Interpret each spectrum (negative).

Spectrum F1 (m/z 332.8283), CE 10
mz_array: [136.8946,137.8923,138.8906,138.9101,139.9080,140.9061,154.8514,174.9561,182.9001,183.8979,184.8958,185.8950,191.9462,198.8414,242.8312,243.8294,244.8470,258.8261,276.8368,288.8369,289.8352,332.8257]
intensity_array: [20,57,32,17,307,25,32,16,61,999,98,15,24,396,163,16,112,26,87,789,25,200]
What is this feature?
Reads as inorganic or metal-containing ion.

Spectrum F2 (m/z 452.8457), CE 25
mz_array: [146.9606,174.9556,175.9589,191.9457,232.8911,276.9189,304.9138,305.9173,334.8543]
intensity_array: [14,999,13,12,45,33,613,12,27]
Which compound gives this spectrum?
Reads as inorganic or metal-containing ion.

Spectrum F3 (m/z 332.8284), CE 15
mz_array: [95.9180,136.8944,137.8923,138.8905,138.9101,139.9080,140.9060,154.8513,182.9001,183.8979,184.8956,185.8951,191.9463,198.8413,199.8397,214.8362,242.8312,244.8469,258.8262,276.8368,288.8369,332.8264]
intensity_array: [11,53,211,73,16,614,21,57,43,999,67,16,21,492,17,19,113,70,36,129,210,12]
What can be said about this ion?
Reads as inorganic or metal-containing ion.

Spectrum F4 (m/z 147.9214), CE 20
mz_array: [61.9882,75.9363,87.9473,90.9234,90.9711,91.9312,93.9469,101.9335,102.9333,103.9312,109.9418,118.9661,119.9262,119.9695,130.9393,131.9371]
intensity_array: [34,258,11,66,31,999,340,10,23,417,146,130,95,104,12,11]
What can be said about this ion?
Reads as inorganic or metal-containing ion.

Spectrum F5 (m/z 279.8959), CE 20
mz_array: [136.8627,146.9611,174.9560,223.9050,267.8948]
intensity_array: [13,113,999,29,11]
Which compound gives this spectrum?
Reads as inorganic or metal-containing ion.

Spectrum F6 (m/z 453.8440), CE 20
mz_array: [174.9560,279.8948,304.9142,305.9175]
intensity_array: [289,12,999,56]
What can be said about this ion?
Reads as inorganic or metal-containing ion.

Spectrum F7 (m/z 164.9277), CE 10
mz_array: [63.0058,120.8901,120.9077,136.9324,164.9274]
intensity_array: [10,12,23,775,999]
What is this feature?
Reads as inorganic or metal-containing ion.

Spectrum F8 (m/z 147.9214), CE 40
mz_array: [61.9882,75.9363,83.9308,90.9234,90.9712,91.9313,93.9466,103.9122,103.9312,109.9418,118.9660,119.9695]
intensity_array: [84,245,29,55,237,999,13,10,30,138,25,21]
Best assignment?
Reads as inorganic or metal-containing ion.

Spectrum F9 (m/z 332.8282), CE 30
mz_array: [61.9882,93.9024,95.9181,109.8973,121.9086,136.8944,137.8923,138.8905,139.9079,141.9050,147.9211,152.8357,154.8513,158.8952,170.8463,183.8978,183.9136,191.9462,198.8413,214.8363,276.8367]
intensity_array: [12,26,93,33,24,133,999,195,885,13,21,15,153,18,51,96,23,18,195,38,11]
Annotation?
Reads as inorganic or metal-containing ion.

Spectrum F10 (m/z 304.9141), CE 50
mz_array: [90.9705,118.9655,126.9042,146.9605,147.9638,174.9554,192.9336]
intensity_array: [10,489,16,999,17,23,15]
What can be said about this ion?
Reads as inorganic or metal-containing ion.

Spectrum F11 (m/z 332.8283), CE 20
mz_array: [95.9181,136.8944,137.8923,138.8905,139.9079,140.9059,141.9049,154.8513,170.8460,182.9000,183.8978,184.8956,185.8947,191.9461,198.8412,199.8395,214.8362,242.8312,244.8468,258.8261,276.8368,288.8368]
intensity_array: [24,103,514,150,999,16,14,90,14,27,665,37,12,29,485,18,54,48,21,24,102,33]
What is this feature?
Reads as inorganic or metal-containing ion.

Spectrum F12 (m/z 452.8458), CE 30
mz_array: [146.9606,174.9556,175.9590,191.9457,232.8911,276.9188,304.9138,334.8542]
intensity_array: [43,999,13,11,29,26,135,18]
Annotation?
Reads as inorganic or metal-containing ion.

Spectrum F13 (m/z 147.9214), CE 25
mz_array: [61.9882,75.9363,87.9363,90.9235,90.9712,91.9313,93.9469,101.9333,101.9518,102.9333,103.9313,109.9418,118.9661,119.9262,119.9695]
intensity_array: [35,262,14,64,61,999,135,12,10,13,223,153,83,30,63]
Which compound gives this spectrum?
Reads as inorganic or metal-containing ion.

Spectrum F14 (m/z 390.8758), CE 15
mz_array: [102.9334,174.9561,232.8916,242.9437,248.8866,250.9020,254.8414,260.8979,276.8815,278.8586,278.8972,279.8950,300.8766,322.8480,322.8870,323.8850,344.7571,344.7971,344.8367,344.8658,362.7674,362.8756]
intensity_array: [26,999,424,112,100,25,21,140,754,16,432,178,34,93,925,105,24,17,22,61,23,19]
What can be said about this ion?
Reads as inorganic or metal-containing ion.

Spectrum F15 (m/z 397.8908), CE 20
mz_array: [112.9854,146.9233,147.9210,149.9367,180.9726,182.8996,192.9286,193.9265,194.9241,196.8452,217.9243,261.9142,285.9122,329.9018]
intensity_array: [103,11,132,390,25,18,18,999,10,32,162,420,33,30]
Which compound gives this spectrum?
Reads as inorganic or metal-containing ion.

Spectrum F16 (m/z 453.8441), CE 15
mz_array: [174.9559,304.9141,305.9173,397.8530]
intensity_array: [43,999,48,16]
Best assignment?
Reads as inorganic or metal-containing ion.

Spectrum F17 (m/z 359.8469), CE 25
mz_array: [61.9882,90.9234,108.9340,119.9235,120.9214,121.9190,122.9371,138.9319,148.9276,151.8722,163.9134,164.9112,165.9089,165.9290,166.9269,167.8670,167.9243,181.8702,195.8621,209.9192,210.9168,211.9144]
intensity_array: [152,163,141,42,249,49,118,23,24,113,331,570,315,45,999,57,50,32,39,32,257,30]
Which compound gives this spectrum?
Reads as inorganic or metal-containing ion.

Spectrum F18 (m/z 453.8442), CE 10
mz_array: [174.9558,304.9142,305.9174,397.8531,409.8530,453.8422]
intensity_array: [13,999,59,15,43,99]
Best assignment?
Reads as inorganic or metal-containing ion.

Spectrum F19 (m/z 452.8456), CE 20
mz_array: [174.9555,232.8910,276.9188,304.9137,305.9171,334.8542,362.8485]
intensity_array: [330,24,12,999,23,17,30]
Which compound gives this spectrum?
Reads as inorganic or metal-containing ion.

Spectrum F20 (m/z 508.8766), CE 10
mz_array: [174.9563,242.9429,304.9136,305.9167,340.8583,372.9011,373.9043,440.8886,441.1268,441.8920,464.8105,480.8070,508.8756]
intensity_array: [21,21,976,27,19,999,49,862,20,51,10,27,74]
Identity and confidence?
Reads as inorganic or metal-containing ion.

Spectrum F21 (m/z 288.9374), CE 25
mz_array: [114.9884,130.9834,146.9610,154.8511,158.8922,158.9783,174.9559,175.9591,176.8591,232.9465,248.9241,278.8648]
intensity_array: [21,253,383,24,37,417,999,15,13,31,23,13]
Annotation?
Reads as inorganic or metal-containing ion.

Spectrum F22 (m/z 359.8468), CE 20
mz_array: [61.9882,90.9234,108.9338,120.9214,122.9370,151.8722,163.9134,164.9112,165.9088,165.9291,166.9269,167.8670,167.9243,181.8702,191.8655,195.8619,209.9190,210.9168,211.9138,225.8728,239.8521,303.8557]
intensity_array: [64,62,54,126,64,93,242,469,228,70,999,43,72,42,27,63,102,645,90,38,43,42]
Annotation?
Reads as inorganic or metal-containing ion.

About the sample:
Study organism: Homo sapiens
Data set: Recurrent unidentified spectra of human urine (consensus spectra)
